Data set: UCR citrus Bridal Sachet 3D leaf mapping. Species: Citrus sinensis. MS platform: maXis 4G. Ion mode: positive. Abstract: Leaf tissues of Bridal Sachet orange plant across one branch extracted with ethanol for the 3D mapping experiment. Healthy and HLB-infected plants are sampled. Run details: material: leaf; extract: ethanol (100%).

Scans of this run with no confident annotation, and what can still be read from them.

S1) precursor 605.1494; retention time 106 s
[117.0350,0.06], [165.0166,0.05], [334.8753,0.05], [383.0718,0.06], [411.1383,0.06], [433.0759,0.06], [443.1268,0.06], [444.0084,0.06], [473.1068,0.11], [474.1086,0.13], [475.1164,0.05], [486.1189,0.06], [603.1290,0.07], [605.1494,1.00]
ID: Ion formula probably C26H30NaO15+. A better scan would help confirm this. (p = 0.75).
Annotated peaks: 443.1268 = C21H24NaO9+; 475.1164 = C21H24NaO11+; 605.1494 = precursor

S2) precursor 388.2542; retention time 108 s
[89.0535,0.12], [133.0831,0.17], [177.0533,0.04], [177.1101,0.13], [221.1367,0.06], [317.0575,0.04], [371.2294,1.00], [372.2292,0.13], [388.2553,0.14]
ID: [M+NH4]+ of C16H34O9, probably Octaethylene glycol, OCCOCCOCCOCCOCCOCCOCCOCCO. Likely class: Organooxygen compounds. A better scan would help confirm this. (p = 0.85).
Possible structures for C16H34O9 [M+NH4]+ (probability): 0.85 Octaethylene glycol, OCCOCCOCCOCCOCCOCCOCCOCCO; 0.15 something else
Annotated peaks: 177.0533 = C10H9O3+; 177.1101 = C8H17O4+ from *CCOCCOCCOCCO; 371.2294 = C16H35O9+; 388.2553 = precursor

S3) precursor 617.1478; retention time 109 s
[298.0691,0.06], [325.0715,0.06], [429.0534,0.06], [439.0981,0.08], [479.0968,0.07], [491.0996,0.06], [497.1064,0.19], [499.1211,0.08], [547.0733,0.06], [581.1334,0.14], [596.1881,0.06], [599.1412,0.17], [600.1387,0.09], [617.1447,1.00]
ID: Tentatively Vicenin 2, O=c1cc(-c2ccc(O)cc2)oc2c(C3OC(CO)C(O)C(O)C3O)c(O)c(C3OC(CO)C(O)C(O)C3O)c(O)c12 or a related isomer (C27H30O15, [M+Na]+). (p = 0.56).
Possible structures for C27H30O15 [M+Na]+ (probability): 0.35 Vicenin 2, O=c1cc(-c2ccc(O)cc2)oc2c(C3OC(CO)C(O)C(O)C3O)c(O)c(C3OC(CO)C(O)C(O)C3O)c(O)c12; 0.05 O=c1c(-c2ccc(O)cc2)coc2c(C3OC(CO)C(O)C(O)C3O)c(O)c(C3OC(CO)C(O)C(O)C3O)c(O)c12; 0.60 something else

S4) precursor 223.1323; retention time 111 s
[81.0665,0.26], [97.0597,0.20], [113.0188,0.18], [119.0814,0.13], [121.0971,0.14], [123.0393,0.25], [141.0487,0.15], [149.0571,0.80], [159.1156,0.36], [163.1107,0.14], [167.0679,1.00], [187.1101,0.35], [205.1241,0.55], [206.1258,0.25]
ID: Ion formula C13H19O3+; adduct and structure open. Much of the strong signal is not assigned to this ion.

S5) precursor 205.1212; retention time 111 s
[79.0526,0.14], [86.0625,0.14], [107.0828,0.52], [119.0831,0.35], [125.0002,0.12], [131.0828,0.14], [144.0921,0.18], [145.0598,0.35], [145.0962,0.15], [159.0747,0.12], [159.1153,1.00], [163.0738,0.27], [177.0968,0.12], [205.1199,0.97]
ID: Ion formula probably C13H17O2+.

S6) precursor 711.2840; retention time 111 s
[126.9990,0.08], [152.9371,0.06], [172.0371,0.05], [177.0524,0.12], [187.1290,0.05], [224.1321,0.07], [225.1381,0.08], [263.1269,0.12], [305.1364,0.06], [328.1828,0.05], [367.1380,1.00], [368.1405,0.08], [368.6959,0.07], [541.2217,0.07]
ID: Ion formula C32H48NaO16+; adduct and structure open. A better scan would help confirm this. (p = 0.96).
Annotated peaks: 126.9990 = C3H4NaO4+

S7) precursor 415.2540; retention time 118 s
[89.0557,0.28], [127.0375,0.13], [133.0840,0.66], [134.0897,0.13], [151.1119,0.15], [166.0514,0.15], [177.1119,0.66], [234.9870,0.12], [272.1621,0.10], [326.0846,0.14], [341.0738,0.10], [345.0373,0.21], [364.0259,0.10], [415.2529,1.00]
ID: [M+H]+ of C18H38O10, probably Nonaethylene glycol, OCCOCCOCCOCCOCCOCCOCCOCCOCCO.

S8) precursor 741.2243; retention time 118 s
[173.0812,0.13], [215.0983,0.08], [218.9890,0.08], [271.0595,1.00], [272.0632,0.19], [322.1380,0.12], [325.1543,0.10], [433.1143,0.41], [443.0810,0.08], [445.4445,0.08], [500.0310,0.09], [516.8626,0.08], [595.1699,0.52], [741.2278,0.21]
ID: Likely Apigenin 7-O-(2G-rhamnosyl)gentiobioside, CC1OC(OC2C(Oc3cc(O)c4c(=O)cc(-c5ccc(O)cc5)oc4c3)OC(COC3OC(CO)C(O)C(O)C3O)C(O)C2O)C(O)C(O)C1O or a close isomer (C33H40O19, [M+H]+). (p = 0.82).
Annotated peaks: 173.0812 = C8H13O4+; 271.0595 = C15H11O5+; 325.1543 = C24H21O+; 443.0810 = C18H19O13+; 741.2278 = precursor

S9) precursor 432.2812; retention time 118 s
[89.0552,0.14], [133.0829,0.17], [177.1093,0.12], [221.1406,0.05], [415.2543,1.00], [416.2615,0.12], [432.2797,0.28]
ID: [M+NH4]+ of C18H38O10, probably Nonaethylene glycol, OCCOCCOCCOCCOCCOCCOCCOCCOCCO. A better scan would help confirm this. (p = 0.81).
Possible structures for C18H38O10 [M+NH4]+ (probability): 0.81 Nonaethylene glycol, OCCOCCOCCOCCOCCOCCOCCOCCOCCO; 0.19 something else
Annotated peaks: 415.2543 = C18H39O10+; 432.2797 = precursor

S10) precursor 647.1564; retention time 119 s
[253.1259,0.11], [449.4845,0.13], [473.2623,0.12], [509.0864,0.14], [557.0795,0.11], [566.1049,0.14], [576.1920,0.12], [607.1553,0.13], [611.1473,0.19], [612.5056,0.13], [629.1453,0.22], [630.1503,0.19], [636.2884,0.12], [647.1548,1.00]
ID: Ion formula probably C28H32NaO16+.

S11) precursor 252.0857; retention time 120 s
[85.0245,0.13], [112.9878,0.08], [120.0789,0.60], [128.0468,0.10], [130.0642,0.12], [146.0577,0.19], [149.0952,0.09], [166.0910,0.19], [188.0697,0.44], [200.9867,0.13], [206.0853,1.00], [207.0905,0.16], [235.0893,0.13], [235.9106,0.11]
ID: Ion formula C12H14NO5+; adduct and structure open. A better scan would help confirm this.

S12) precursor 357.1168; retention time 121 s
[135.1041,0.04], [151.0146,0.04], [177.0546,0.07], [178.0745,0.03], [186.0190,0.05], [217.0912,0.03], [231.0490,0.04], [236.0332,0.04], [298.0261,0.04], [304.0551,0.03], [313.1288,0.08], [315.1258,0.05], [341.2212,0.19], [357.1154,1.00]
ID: Ion formula C14H22NaO9+; adduct and structure open. This ion alone may not settle the call.

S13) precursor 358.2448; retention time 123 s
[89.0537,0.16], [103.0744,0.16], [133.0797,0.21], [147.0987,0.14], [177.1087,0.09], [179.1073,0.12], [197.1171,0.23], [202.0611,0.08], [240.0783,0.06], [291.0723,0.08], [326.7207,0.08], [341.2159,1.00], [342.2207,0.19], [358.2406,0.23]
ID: C15H36NO8+; most likely C15H32O8 as [M+NH4]+. No structure assigned. A better scan would help confirm this. (p = 0.92).
Possible structures for C15H32O8 [M+NH4]+ (probability): 0.40 COCCOCCOCCOCCOCCOCCOCCO; 0.22 OCCCOCCOCCOCCOCCOCCOCCO; 0.03 CC(O)COCCOCCOCCOCCOCCOCCO; 0.35 something else
Annotated peaks: 103.0744 = C5H11O2+; 179.1073 = C11H15O2+; 341.2159 = C15H33O8+; 358.2406 = precursor

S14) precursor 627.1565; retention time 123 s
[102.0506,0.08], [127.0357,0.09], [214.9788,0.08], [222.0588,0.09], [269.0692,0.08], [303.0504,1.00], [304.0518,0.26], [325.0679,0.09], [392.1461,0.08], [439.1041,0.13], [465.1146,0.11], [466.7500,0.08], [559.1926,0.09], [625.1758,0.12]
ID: Likely Quercetin-3,4'-O-di-beta-glucoside, O=c1c(OC2OC(CO)C(O)C(O)C2O)c(-c2ccc(OC3OC(CO)C(O)C(O)C3O)c(O)c2)oc2cc(O)cc(O)c12 or a close isomer (C27H30O17, [M+H]+). (p = 0.75).
Annotated peaks: 303.0504 = C15H11O7+; 325.0679 = C18H13O6+; 439.1041 = C16H23O14+; 465.1146 = C25H21O9+

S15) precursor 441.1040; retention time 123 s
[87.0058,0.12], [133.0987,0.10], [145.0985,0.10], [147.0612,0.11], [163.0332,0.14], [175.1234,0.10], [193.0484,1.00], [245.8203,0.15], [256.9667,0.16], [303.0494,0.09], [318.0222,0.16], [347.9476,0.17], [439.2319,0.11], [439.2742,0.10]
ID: Ion formula probably C19H21O12+. A better scan would help confirm this. (p = 0.82).
Annotated peaks: 87.0058 = C3H3O3+; 193.0484 = C10H9O4+; 303.0494 = C15H11O7+

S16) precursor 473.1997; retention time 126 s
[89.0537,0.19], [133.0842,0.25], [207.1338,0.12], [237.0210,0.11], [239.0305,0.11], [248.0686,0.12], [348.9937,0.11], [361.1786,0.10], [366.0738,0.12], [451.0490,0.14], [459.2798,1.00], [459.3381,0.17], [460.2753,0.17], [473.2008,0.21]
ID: Ion formula probably C22H33O11+. A better scan would help confirm this. Much of the strong signal is not assigned to this ion.

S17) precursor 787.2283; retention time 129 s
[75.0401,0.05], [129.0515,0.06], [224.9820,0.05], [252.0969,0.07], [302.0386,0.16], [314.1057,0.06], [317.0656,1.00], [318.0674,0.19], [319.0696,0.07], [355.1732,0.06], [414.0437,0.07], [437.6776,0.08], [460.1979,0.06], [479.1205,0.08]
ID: C34H43O21+; most likely C34H42O21 as [M+H]+. No structure assigned. Likely class: Flavonoids. (p = 0.98).
Possible structures for C34H42O21 [M+H]+ (probability): 0.08 COc1cc(-c2oc3cc(O)cc(O)c3c(=O)c2OC2OC(COC3OC(C)C(O)C(OC4OC(CO)C(O)C(O)C4O)C3O)C(O)C(O)C2O)ccc1O; 0.07 COc1cc(-c2oc3cc(O)cc(O)c3c(=O)c2OC2OC(COC3OC(C)C(O)C(O)C3O)C(O)C(O)C2OC2OC(CO)C(O)C(O)C2O)ccc1O; 0.05 COc1ccc(-c2oc3cc(OC4OC(CO)C(O)C(O)C4O)cc(O)c3c(=O)c2OC2OC(COC3OC(C)C(O)C(O)C3O)C(O)C(O)C2O)cc1O; 0.80 something else
Annotated peaks: 317.0656 = C16H13O7+; 355.1732 = C18H27O7+

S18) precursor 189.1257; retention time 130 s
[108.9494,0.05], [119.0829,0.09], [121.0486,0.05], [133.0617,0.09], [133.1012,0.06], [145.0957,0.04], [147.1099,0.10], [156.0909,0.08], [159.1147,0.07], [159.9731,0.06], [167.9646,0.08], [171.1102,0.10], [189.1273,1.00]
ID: Ion formula C13H17O+; adduct and structure open. A better scan would help confirm this.

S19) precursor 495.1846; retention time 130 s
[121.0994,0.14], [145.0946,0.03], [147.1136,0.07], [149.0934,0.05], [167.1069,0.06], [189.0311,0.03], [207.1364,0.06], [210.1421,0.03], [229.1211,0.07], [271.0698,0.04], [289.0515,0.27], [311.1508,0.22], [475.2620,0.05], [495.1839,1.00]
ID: Ion formula probably C24H31O11+. A better scan would help confirm this.

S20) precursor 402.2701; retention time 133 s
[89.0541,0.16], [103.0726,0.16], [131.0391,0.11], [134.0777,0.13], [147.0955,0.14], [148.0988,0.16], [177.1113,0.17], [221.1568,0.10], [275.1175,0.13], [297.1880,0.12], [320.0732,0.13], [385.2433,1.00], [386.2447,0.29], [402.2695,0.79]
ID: Ion formula C17H40NO9+; adduct and structure open. A better scan would help confirm this.

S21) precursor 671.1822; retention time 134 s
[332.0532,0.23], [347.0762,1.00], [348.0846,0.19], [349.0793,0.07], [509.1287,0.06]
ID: C29H35O18+; most likely C29H34O18 as [M+H]+. No structure assigned. (p = 0.97).
Possible structures for C29H34O18 [M+H]+ (probability): 0.08 COc1cc(-c2oc3cc(O)c(OC)c(O)c3c(=O)c2OC2OC(COC3OC(CO)C(O)C(O)C3O)C(O)C(O)C2O)ccc1O; 0.03 Limocitrin 3-O-sophoroside, COc1cc(-c2oc3c(OC)c(O)cc(O)c3c(=O)c2OC2OC(CO)C(O)C(O)C2OC2OC(CO)C(O)C(O)C2O)ccc1O; 0.03 COc1cc(-c2oc3c(OC)c(O)cc(O)c3c(=O)c2OC2OC(COC3OC(CO)C(O)C(O)C3O)C(O)C(O)C2O)ccc1O (in silico); 0.86 something else
Annotated peaks: 347.0762 = C17H15O8+; 509.1287 = C23H25O13+

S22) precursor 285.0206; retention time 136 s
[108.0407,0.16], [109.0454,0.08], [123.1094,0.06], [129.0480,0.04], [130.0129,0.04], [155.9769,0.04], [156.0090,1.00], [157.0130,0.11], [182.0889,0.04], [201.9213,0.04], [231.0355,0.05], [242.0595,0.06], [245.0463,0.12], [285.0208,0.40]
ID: Tentatively Sulfachloropyridazine, Nc1ccc(S(=O)(=O)Nc2ccc(Cl)nn2)cc1 (C10H9ClN4O2S, [M+H]+). (p = 0.62).
Possible structures for C10H9ClN4O2S [M+H]+ (probability): 0.62 Sulfachloropyridazine, Nc1ccc(S(=O)(=O)Nc2ccc(Cl)nn2)cc1; 0.38 something else

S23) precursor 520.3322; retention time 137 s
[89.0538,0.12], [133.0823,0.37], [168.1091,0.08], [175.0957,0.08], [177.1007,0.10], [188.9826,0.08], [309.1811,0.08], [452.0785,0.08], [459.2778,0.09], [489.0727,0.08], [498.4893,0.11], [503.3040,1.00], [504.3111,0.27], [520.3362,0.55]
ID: [M+NH4]+ of C22H46O12, probably undecaethylene glycol, OCCOCCOCCOCCOCCOCCOCCOCCOCCOCCOCCO. A better scan would help confirm this. (p = 0.83).
Possible structures for C22H46O12 [M+NH4]+ (probability): 0.83 undecaethylene glycol, OCCOCCOCCOCCOCCOCCOCCOCCOCCOCCOCCO; 0.17 something else
Annotated peaks: 175.0957 = C8H15O4+; 459.2778 = C20H43O11+ from *OCCOCCOCCOCCOCCOCCOCCOCCOCCOCCO; 503.3040 = C22H47O12+; 520.3362 = precursor

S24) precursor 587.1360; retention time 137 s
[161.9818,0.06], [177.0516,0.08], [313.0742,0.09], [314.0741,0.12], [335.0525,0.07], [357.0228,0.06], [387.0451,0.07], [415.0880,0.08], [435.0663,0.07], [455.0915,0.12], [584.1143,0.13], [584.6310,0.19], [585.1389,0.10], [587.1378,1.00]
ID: Ion formula probably C26H28NaO14+. (p = 0.61).
Annotated peaks: 177.0516 = C8H10NaO3+; 415.0880 = C17H19O12+; 455.0915 = C21H20NaO10+; 587.1378 = precursor

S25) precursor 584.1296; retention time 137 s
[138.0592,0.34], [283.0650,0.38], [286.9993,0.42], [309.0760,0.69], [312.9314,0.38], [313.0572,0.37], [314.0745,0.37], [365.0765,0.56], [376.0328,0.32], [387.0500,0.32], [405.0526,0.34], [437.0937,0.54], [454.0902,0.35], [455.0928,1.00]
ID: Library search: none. Ranked ion formulas (unconfirmed): C21H32NO14P2+, score 0.09.

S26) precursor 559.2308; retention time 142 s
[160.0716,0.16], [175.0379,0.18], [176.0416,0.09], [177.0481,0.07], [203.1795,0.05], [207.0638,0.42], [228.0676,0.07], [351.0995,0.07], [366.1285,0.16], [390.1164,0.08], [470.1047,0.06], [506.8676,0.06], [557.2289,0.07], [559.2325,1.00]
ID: C28H35N2O10+; most likely C28H34N2O10 as [M+H]+. No structure assigned. A better scan would help confirm this. (p = 0.75).
Possible structures for C28H34N2O10 [M+H]+ (probability): 0.12 CNCCc1c[nH]c2ccc(OC3OC(COC(=O)C=Cc4cc(OC)c(O)c(OC)c4)C(O)C(O)C3O)cc12 (in silico); 0.88 something else
Annotated peaks: 175.0379 = C10H7O3+; 203.1795 = C15H23+; 207.0638 = C11H11O4+; 390.1164 = C19H20NO8+

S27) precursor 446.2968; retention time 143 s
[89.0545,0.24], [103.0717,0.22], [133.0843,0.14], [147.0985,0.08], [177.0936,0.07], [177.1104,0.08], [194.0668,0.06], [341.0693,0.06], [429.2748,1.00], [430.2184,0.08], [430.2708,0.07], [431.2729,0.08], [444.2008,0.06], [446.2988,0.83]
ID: Ion formula C19H44NO10+; adduct and structure open. A better scan would help confirm this.

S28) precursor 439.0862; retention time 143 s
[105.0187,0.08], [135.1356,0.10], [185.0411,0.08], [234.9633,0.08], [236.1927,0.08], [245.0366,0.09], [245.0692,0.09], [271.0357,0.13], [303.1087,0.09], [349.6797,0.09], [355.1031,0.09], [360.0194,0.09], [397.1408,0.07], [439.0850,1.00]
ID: Ion formula probably C17H20NaO12+. This ion alone may not settle the call.

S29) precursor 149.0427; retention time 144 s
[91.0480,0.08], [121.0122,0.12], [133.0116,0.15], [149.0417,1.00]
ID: Ion formula probably C4H6N4NaO+. A better scan would help confirm this. (p = 0.90)
